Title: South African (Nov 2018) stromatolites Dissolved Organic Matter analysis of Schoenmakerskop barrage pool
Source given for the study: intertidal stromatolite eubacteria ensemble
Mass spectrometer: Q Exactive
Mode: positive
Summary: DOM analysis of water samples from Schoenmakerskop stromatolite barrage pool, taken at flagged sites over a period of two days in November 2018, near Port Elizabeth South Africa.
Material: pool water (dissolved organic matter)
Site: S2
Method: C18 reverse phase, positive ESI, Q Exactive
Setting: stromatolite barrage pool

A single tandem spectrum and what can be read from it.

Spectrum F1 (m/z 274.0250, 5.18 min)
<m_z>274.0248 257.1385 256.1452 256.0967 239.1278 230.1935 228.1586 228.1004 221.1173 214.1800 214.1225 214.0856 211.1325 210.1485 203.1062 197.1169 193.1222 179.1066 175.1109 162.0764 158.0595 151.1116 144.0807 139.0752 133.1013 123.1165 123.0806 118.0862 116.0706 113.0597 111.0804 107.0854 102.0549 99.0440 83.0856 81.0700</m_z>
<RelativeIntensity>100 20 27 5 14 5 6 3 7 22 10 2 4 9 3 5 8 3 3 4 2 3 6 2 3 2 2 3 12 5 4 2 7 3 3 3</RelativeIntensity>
No annotation.
